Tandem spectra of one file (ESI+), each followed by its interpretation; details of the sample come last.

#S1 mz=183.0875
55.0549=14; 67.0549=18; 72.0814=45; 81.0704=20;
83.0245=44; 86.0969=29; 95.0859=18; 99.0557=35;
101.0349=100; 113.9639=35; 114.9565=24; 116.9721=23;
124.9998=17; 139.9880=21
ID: Best ion formula, uncertain: C7H11N4O2+. This spectrum alone may not be enough to confirm it. RT = 4.6 min.
Peak assignments: m/z 55.0549 C4H7+; m/z 67.0549 C5H7+; m/z 72.0814 C4H10N+; m/z 83.0245 C3H3N2O+; m/z 99.0557 C4H7N2O+ (loss of C3H4N2O); m/z 101.0349 C3H5N2O2+ (loss of C4H6N2)

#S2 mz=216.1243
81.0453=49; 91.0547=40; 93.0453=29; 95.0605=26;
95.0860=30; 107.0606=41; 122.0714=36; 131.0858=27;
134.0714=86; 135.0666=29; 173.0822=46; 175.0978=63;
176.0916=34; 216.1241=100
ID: Ion formula C11H14N5+; adduct and structure open. A better scan would help confirm this. RT = 5.3 min.
Peak assignments: m/z 81.0453 C4H5N2+; m/z 91.0547 C7H7+; m/z 93.0453 C5H5N2+; m/z 95.0605 C5H7N2+; m/z 95.0860 C7H11+; m/z 107.0606 C6H7N2+; m/z 122.0714 C6H8N3+ (loss of C5H6N2); m/z 134.0714 C7H8N3+ (loss of C4H6N2); m/z 135.0666 C6H7N4+ (loss of C5H7N); m/z 173.0822 C9H9N4+ (loss of C2H5N); m/z 175.0978 C9H11N4+ (loss of C2H3N); m/z 216.1241 precursor

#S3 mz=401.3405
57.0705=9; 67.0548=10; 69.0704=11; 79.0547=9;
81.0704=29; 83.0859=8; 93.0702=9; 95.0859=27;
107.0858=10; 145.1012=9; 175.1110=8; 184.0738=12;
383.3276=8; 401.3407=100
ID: Small ions: 145.1012 C11H13+, 107.0858 C8H11+, 95.0859 C7H11+, 93.0702 C7H9+, 83.0859 C6H11+, 81.0704 C6H9+, 79.0547 C6H7+, 69.0704 C5H9+, 67.0548 C5H7+, 57.0705 C4H9+. RT = 4.7 min

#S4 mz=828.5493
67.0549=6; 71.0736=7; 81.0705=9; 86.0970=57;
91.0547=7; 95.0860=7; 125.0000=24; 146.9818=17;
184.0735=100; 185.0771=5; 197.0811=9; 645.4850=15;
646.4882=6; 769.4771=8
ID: Best ion formula, uncertain: C46H80NNaO8P+. Likely class: Glycerophospholipids. RT = 5.2 min.
Peak assignments: m/z 67.0549 C5H7+; m/z 81.0705 C6H9+; m/z 86.0970 C5H12N+; m/z 91.0547 C7H7+; m/z 95.0860 C7H11+; m/z 146.9818 C2H5NaO4P+; m/z 197.0811 C10H13O4+; m/z 769.4771 C43H71NaO8P+ (loss of C3H9N)

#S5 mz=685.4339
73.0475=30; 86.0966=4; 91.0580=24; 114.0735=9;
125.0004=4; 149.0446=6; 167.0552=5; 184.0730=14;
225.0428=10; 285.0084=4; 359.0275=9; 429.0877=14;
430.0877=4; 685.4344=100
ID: Likely siloxane background ion. RT = 4.7 min

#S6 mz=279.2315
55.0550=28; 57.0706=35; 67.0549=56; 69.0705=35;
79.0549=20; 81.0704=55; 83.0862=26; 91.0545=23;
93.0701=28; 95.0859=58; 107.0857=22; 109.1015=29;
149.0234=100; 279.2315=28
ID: Ion formula C18H31O2+; adduct and structure open. Likely class: Fatty Acyls. RT = 5.3 min.
Peak assignments: m/z 55.0550 C4H7+; m/z 57.0706 C4H9+; m/z 67.0549 C5H7+; m/z 69.0705 C5H9+; m/z 79.0549 C6H7+; m/z 81.0704 C6H9+; m/z 83.0862 C6H11+; m/z 91.0545 C7H7+; m/z 93.0701 C7H9+; m/z 95.0859 C7H11+; m/z 107.0857 C8H11+; m/z 109.1015 C8H13+; m/z 279.2315 precursor

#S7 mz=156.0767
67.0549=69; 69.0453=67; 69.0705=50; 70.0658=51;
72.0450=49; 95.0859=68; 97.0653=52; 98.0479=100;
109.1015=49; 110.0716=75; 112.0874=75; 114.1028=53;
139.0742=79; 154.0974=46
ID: Likely formula C6H9N3O2 ([M+H]+, ion C6H10N3O2+). RT = 5.3 min.
Peak assignments: m/z 67.0549 C5H7+ (loss of CH3N3O2); m/z 69.0453 C3H5N2+ (loss of C3H5NO2); m/z 69.0705 C5H9+ (loss of CHN3O2); m/z 70.0658 C4H8N+ (loss of C2H2N2O2); m/z 72.0450 C3H6NO+ (loss of C3H4N2O); m/z 110.0716 C5H8N3+ (loss of CH2O2); m/z 112.0874 C5H10N3+ (loss of CO2); m/z 139.0742 C6H9N3O+•
Candidates for C6H9N3O2 [M+H]+, with the chance of each: histidine, NC(Cc1c[nH]cn1)C(=O)O (0.07); 3-[2-(ethylideneamino)ethyl]-4H-1,2,4-oxadiazol-5-one, CC=NCCc1noc(=O)[nH]1 (0.03); not listed (0.90)

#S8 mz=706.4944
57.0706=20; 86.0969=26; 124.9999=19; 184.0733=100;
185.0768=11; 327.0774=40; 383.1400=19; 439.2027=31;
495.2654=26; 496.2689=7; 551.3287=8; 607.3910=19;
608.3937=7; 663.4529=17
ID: Small ions: 86.0969 C5H12N+, 57.0706 C4H9+. RT = 4.7 min

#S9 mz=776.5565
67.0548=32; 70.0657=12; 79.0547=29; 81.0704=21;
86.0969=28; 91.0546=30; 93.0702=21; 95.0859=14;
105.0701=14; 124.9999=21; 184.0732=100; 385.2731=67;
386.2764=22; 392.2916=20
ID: Best ion formula, uncertain: C45H79NO7P+. Likely class: Glycerophospholipids. RT = 4.8 min.
Peak assignments: m/z 67.0548 C5H7+; m/z 70.0657 C4H8N+; m/z 79.0547 C6H7+; m/z 81.0704 C6H9+; m/z 86.0969 C5H12N+; m/z 91.0546 C7H7+; m/z 93.0702 C7H9+; m/z 95.0859 C7H11+; m/z 105.0701 C8H9+; m/z 124.9999 C2H6O4P+; m/z 184.0732 C5H15NO4P+; m/z 392.2916 C20H43NO4P+

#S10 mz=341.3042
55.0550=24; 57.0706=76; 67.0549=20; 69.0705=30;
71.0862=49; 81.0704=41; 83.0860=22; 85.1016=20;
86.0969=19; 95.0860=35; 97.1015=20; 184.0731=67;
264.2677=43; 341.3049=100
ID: Small ions: 97.1015 C7H13+, 95.0860 C7H11+, 86.0969 C5H12N+, 85.1016 C6H13+, 83.0860 C6H11+, 81.0704 C6H9+, 71.0862 C5H11+, 69.0705 C5H9+, 67.0549 C5H7+, 57.0706 C4H9+, 55.0550 C4H7+. RT = 4.9 min

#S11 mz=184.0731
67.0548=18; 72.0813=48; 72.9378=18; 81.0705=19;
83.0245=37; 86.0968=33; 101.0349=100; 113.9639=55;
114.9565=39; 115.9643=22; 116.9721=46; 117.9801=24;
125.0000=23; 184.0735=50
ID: Ion formula C5H15NO4P+; adduct and structure open. Possibly formed in the source. RT = 4.8 min

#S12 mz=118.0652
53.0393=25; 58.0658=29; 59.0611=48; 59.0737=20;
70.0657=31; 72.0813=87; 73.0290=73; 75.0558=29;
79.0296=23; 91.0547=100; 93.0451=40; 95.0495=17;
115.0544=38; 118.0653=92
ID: Ion formula C8H8N+; adduct and structure open. A better scan would help confirm this. RT = 4.5 min

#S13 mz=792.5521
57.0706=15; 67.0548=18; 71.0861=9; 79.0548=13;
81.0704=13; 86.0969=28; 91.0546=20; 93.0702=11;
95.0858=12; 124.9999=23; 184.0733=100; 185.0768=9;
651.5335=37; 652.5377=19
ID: Best ion formula, uncertain: C45H79NO8P+. Likely class: Glycerophospholipids. RT = 4.6 min.
Peak assignments: m/z 57.0706 C4H9+; m/z 67.0548 C5H7+; m/z 71.0861 C5H11+; m/z 79.0548 C6H7+; m/z 81.0704 C6H9+; m/z 86.0969 C5H12N+; m/z 91.0546 C7H7+; m/z 93.0702 C7H9+; m/z 95.0858 C7H11+; m/z 124.9999 C2H6O4P+; m/z 184.0733 C5H15NO4P+

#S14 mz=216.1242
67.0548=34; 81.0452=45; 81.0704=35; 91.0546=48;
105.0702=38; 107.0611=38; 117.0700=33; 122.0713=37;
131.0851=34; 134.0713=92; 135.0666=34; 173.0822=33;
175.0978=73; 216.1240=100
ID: Best ion formula, uncertain: C11H14N5+. RT = 4.7 min.
Peak assignments: m/z 67.0548 C5H7+; m/z 81.0452 C4H5N2+; m/z 81.0704 C6H9+; m/z 91.0546 C7H7+; m/z 105.0702 C8H9+; m/z 107.0611 C6H7N2+; m/z 122.0713 C6H8N3+ (loss of C5H6N2); m/z 134.0713 C7H8N3+ (loss of C4H6N2); m/z 135.0666 C6H7N4+ (loss of C5H7N); m/z 173.0822 C9H9N4+ (loss of C2H5N); m/z 175.0978 C9H11N4+ (loss of C2H3N); m/z 216.1240 precursor

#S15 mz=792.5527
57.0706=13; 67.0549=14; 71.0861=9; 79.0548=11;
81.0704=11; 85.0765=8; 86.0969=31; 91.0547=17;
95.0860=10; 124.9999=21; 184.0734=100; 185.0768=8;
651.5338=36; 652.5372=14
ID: Best ion formula, uncertain: C45H79NO8P+. Likely class: Glycerophospholipids. RT = 5.1 min.
Peak assignments: m/z 57.0706 C4H9+; m/z 67.0549 C5H7+; m/z 71.0861 C5H11+; m/z 79.0548 C6H7+; m/z 81.0704 C6H9+; m/z 86.0969 C5H12N+; m/z 91.0547 C7H7+; m/z 95.0860 C7H11+; m/z 124.9999 C2H6O4P+; m/z 184.0734 C5H15NO4P+

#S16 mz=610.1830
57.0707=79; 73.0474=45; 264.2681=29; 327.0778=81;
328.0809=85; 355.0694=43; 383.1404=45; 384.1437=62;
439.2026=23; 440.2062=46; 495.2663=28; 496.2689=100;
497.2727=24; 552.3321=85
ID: Likely siloxane background ion. A better scan would help confirm this. RT = 5.1 min

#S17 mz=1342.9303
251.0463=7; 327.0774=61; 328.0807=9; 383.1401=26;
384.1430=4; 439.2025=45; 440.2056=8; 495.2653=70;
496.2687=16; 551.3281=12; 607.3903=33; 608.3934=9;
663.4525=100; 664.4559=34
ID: Best ion formula, uncertain: C84H130NO8P2+. Likely class: Organic phosphoric acids and derivatives. This ion alone may not settle the call. RT = 4.7 min

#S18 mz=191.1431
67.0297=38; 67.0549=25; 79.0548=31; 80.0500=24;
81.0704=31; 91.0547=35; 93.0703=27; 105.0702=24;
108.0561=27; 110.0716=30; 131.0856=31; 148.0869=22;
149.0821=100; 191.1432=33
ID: Best ion formula, uncertain: C13H19O+. RT = 5.1 min

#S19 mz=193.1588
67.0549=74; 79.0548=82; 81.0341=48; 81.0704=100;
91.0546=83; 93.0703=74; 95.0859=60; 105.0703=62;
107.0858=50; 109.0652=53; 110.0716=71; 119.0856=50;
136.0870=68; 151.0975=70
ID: Small ions: 136.0870 C7H10N3+, 119.0856 C9H11+, 109.0652 C7H9O+, 107.0858 C8H11+, 105.0703 C8H9+, 95.0859 C7H11+, 93.0703 C7H9+, 91.0546 C7H7+, 81.0704 C6H9+, 81.0341 C5H5O+, 79.0548 C6H7+, 67.0549 C5H7+. Often a marker: 91.0546 (benzyl or tropylium); isomers are possible. RT = 4.9 min

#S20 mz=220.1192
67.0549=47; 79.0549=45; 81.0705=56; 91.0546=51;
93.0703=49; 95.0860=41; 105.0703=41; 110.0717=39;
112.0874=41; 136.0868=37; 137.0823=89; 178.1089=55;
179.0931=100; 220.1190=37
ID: Best ion formula, uncertain: C10H14N5O+. A better scan would help confirm this. RT = 5.3 min.
Peak assignments: m/z 67.0549 C5H7+; m/z 79.0549 C6H7+; m/z 81.0705 C6H9+; m/z 91.0546 C7H7+; m/z 93.0703 C7H9+; m/z 95.0860 C7H11+; m/z 110.0717 C5H8N3+; m/z 112.0874 C5H10N3+; m/z 136.0868 C7H10N3+ (loss of C3H4N2O); m/z 137.0823 C6H9N4+ (loss of C4H5NO); m/z 178.1089 C8H12N5+ (loss of C2H2O); m/z 179.0931 C8H11N4O+ (loss of C2H3N); m/z 220.1190 precursor

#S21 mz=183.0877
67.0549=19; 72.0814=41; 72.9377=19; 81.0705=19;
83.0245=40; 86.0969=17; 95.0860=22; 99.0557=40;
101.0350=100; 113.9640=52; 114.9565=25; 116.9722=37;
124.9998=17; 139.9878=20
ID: Small ions: 101.0350 C3H5N2O2+, 99.0557 C4H7N2O+, 83.0245 C3H3N2O+, 72.0814 C4H10N+. RT = 5.2 min

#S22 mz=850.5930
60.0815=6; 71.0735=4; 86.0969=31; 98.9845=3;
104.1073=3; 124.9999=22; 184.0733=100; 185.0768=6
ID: Tentatively the lipid PC 40:6;O (C48H84NO9P, [M+H]+). RT = 4.9 min.
Peak assignments: m/z 60.0815 C3H10N+; m/z 86.0969 C5H12N+; m/z 124.9999 C2H6O4P+; m/z 184.0733 C5H15NO4P+

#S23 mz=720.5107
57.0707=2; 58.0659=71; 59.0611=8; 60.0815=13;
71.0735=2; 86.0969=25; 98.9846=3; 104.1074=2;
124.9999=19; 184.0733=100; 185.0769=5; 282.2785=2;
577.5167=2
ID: Small ions: 86.0969 C5H12N+, 60.0815 C3H10N+, 59.0611 C2H7N2+, 58.0659 C3H8N+. RT = 4.9 min

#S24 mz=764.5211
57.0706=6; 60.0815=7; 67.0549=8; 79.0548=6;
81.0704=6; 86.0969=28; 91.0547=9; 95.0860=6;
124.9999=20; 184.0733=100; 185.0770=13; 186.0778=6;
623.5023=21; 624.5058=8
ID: Best ion formula, uncertain: C43H75NO8P+. Likely class: Glycerophospholipids. RT = 5.2 min.
Peak assignments: m/z 57.0706 C4H9+; m/z 60.0815 C3H10N+; m/z 67.0549 C5H7+; m/z 79.0548 C6H7+; m/z 81.0704 C6H9+; m/z 86.0969 C5H12N+; m/z 91.0547 C7H7+; m/z 95.0860 C7H11+; m/z 124.9999 C2H6O4P+; m/z 184.0733 C5H15NO4P+

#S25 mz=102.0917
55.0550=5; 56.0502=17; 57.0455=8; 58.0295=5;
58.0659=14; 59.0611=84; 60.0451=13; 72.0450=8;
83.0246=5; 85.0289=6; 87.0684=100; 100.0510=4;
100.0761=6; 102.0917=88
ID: Best ion formula, uncertain: C5H12NO+. RT = 5.2 min.
Peak assignments: m/z 55.0550 C4H7+ (loss of CH5NO); m/z 56.0502 C3H6N+ (loss of C2H6O); m/z 58.0295 C2H4NO+ (loss of C3H8); m/z 58.0659 C3H8N+ (loss of C2H4O); m/z 60.0451 C2H6NO+ (loss of C3H6); m/z 72.0450 C3H6NO+ (loss of C2H6); m/z 102.0917 precursor

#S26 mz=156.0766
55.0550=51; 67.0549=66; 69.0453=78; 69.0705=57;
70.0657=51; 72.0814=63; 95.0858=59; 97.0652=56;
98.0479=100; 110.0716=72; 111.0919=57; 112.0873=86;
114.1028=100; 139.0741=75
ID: Tentatively histidine, NC(Cc1c[nH]cn1)C(=O)O (C6H9N3O2, [M+H]+). RT = 4.7 min.
Peak assignments: m/z 55.0550 C4H7+; m/z 67.0549 C5H7+ (loss of CH3N3O2); m/z 69.0453 C3H5N2+ (loss of C3H5NO2); m/z 69.0705 C5H9+ (loss of CHN3O2); m/z 70.0657 C4H8N+ (loss of C2H2N2O2); m/z 72.0814 C4H10N+ (loss of C2N2O2); m/z 110.0716 C5H8N3+ (loss of CH2O2); m/z 112.0873 C5H10N3+ (loss of CO2); m/z 139.0741 C6H9N3O+•
Candidates for C6H9N3O2 [M+H]+, with the chance of each: histidine, NC(Cc1c[nH]cn1)C(=O)O (0.64); not listed (0.36)

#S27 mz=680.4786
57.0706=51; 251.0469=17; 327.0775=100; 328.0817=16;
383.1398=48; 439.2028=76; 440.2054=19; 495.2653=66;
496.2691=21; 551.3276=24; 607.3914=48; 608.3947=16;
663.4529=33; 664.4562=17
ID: [M+NH4]+ of C42H63O4P, probably Tris(2,4-di-tert-butylphenyl)phosphate, CC(C)(C)c1ccc(OP(=O)(Oc2ccc(C(C)(C)C)cc2C(C)(C)C)Oc2ccc(C(C)(C)C)cc2C(C)(C)C)c(C(C)(C)C)c1. Likely class: Organic phosphoric acids and derivatives. RT = 4.9 min.
Peak assignments: m/z 57.0706 C4H9+ (*C(C)(C)C); m/z 251.0469 C12H12O4P+; m/z 327.0775 C18H16O4P+; m/z 439.2028 C26H32O4P+; m/z 495.2653 C30H40O4P+; m/z 551.3276 C34H48O4P+; m/z 607.3914 C38H56O4P+ (loss of C4H11N); m/z 663.4529 C42H64O4P+ (loss of NH3)
Candidates for C42H63O4P [M+NH4]+, with the chance of each: Tris(2,4-di-tert-butylphenyl)phosphate, CC(C)(C)c1ccc(OP(=O)(Oc2ccc(C(C)(C)C)cc2C(C)(C)C)Oc2ccc(C(C)(C)C)cc2C(C)(C)C)c(C(C)(C)C)c1 (0.72); not listed (0.28)

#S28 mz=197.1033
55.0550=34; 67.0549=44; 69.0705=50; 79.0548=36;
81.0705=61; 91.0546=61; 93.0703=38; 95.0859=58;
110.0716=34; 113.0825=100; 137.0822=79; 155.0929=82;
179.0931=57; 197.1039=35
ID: Likely formula C8H12N4O2 ([M+H]+, ion C8H13N4O2+). A better scan would help confirm this. RT = 5.0 min.
Peak assignments: m/z 55.0550 C4H7+; m/z 67.0549 C5H7+; m/z 69.0705 C5H9+; m/z 79.0548 C6H7+; m/z 81.0705 C6H9+; m/z 110.0716 C5H8N3+ (loss of C3H5NO2); m/z 113.0825 C4H9N4+ (loss of C4H4O2); m/z 137.0822 C6H9N4+ (loss of C2H4O2); m/z 155.0929 C6H11N4O+ (loss of C2H2O); m/z 179.0931 C8H11N4O+ (loss of H2O); m/z 197.1039 precursor

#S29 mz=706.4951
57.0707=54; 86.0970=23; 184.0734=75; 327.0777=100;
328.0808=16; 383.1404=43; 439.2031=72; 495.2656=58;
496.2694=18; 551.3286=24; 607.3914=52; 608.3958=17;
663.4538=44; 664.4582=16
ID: Small ions: 86.0970 C5H12N+, 57.0707 C4H9+. RT = 5.1 min

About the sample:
Organism: Mus musculus
Acquired on: Q Exactive
Preparation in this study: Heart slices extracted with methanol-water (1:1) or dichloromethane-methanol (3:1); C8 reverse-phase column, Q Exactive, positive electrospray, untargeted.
Material: heart slices
Method: C8 column, positive mode, Q Exactive
Study: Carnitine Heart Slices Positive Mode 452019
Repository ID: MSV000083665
